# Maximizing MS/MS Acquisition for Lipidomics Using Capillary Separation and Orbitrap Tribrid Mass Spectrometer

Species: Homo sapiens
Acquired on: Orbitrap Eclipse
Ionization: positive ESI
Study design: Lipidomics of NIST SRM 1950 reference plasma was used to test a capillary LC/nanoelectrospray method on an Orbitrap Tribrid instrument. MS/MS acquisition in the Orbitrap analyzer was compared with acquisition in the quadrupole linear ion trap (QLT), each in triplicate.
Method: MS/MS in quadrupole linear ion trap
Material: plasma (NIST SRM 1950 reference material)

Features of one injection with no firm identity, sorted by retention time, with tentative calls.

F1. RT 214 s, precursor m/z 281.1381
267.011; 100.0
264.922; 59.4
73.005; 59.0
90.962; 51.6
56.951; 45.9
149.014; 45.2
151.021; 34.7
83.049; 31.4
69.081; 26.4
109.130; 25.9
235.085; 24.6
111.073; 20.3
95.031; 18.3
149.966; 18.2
No formula scored well. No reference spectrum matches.

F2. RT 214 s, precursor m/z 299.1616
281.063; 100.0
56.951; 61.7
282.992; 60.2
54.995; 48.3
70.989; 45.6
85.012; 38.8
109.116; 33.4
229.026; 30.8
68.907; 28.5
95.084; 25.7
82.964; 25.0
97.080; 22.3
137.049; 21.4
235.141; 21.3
No formula scored well. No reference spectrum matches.

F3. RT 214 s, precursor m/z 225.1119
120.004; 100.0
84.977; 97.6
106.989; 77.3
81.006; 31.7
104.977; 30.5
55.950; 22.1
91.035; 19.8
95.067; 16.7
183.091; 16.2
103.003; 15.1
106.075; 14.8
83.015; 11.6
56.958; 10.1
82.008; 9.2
The ion is C12H17O4+. A better scan would help confirm this. Much of the strong signal is not assigned to this ion.

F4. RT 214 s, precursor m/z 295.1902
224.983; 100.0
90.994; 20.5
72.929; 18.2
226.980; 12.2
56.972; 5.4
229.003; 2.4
Reads as siloxane background ion. A better scan would help confirm this. Confidence 0.93.

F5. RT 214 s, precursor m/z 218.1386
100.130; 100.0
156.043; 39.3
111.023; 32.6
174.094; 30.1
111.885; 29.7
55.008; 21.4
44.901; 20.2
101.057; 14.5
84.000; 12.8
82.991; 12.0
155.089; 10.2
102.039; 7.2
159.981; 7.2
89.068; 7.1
Ion formula probably C10H20NO4+. Much of the strong signal is not assigned to this ion.

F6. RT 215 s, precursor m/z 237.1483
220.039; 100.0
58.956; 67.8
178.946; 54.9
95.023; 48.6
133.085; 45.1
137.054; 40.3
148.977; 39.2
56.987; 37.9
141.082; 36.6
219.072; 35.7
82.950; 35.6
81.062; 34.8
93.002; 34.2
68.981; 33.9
No formula scored well. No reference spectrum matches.

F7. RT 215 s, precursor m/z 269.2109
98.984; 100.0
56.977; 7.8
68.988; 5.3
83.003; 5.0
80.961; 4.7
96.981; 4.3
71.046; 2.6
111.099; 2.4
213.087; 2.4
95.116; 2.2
The ion is C16H29O3+. A better scan would help confirm this. Much of the strong signal is not assigned to this ion.

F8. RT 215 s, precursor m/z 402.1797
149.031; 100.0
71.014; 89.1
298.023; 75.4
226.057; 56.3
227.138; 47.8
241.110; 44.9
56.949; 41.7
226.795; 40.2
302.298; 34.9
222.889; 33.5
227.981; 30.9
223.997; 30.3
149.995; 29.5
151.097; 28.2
No formula scored well. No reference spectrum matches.

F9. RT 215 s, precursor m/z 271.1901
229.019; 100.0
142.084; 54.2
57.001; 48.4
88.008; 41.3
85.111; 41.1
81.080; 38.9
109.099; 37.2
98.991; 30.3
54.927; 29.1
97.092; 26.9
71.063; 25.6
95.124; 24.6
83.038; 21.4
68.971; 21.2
No formula scored well. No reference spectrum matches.

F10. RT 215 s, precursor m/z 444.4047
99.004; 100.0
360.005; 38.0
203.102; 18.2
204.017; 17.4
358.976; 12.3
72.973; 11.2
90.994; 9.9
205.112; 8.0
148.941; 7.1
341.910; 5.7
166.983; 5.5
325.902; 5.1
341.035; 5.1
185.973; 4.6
Ion formula probably C26H54NO4+. A better scan would help confirm this. Much of the strong signal is not assigned to this ion.

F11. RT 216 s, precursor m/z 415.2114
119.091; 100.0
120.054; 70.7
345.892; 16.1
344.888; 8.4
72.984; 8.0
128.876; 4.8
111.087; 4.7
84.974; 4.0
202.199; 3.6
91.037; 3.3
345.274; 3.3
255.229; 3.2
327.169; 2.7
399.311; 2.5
The ion is C24H31O6+. A better scan would help confirm this.

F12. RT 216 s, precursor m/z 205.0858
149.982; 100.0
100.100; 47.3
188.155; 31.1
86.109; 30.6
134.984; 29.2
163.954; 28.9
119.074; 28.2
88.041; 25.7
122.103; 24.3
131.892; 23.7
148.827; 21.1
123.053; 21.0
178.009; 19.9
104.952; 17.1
Ion formula probably C12H13O3+. A better scan would help confirm this. Much of the strong signal is not assigned to this ion.

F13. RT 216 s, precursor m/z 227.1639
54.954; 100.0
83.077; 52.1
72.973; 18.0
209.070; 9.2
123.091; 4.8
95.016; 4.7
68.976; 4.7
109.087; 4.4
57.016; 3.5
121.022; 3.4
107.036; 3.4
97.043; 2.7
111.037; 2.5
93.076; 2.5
The ion is C13H23O3+. A better scan would help confirm this. Much of the strong signal is not assigned to this ion.

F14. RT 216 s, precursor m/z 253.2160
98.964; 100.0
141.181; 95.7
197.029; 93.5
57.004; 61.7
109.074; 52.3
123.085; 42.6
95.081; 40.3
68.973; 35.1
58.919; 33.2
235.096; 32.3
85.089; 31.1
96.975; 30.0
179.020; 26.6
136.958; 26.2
Ion formula probably C16H29O2+. Much of the strong signal is not assigned to this ion.

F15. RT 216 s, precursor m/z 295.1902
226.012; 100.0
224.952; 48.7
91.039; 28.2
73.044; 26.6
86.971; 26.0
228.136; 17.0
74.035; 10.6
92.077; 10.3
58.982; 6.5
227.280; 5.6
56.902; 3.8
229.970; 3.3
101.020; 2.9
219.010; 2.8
Ion formula probably C17H27O4+. Much of the strong signal is not assigned to this ion.

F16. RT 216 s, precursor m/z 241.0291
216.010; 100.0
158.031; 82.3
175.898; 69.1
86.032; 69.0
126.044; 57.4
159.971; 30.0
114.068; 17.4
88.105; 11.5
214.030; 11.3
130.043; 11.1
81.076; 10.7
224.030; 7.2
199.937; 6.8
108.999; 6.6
Ion formula probably C12H10NaO2S+. This ion alone may not settle the call. Much of the strong signal is not assigned to this ion.

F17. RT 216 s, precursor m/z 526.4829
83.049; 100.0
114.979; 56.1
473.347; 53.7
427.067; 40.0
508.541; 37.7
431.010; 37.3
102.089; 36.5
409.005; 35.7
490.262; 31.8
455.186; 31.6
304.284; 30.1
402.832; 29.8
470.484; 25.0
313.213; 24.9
Ion formula probably C32H64NO4+. Much of the strong signal is not assigned to this ion.

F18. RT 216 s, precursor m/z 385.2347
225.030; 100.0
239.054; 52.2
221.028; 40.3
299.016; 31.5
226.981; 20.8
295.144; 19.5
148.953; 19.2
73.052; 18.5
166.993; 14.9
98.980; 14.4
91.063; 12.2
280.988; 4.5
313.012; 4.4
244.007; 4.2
Ion formula probably C22H34NaO4+. This ion alone may not settle the call. Much of the strong signal is not assigned to this ion.

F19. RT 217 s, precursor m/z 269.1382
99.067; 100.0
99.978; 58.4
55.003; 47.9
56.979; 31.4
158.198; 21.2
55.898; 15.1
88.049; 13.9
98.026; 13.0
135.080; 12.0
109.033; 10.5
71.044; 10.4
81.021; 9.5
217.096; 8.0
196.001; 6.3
Ion formula probably C14H21O5+. This spectrum alone may not be enough to confirm it. Much of the strong signal is not assigned to this ion.

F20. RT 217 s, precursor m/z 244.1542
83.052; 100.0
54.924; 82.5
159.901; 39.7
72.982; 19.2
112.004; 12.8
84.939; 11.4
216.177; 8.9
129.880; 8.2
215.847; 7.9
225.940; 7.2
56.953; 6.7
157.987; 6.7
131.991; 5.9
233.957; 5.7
Ion formula probably C12H22NO4+. Much of the strong signal is not assigned to this ion.

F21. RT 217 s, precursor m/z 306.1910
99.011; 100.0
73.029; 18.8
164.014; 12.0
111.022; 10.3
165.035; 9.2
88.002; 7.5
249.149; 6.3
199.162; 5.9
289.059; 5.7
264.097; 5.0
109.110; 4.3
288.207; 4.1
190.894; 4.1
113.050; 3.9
Ion formula probably C14H28NO6+. A better scan would help confirm this. Much of the strong signal is not assigned to this ion.

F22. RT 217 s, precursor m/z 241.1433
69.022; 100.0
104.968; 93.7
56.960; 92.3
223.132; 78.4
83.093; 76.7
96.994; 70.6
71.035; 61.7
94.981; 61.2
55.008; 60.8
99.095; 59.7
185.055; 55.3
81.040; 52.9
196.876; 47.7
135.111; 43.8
Losses from the precursor: H2O to 223.132. No formula scored well. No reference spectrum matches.

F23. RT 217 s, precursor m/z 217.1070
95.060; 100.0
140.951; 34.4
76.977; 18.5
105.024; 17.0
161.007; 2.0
Ion formula probably C10H17O5+. This ion alone may not settle the call. Much of the strong signal is not assigned to this ion.

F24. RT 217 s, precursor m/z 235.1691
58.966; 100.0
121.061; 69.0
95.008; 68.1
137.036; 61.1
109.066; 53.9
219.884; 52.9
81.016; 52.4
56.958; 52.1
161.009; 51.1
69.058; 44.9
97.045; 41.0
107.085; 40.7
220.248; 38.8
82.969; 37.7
Ion formula probably C15H23O2+. Much of the strong signal is not assigned to this ion.

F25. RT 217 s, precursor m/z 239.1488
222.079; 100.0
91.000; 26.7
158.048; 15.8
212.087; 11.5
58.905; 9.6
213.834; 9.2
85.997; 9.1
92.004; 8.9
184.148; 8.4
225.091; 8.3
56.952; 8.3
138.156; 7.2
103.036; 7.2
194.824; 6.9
No formula scored well. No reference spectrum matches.

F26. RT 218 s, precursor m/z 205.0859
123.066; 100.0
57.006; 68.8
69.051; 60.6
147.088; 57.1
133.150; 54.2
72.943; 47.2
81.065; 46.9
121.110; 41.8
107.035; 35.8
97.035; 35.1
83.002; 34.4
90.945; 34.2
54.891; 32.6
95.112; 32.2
No formula scored well. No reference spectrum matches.

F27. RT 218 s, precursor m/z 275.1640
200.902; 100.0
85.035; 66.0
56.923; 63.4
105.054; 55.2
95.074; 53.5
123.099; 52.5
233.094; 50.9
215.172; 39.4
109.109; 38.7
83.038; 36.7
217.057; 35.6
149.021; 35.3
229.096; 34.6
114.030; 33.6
Ion formula probably C17H23O3+.

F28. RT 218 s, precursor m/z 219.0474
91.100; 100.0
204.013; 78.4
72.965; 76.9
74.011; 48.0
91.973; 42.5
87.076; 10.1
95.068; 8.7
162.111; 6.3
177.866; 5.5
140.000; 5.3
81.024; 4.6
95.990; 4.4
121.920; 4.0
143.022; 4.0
Ion formula probably C12H11O2S+. This ion alone may not settle the call. Much of the strong signal is not assigned to this ion.

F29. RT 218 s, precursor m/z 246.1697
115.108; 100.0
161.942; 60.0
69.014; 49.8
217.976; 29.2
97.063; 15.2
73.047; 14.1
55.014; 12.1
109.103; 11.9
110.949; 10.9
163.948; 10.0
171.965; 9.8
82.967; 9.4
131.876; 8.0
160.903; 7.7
Ion formula probably C12H24NO4+. Much of the strong signal is not assigned to this ion.
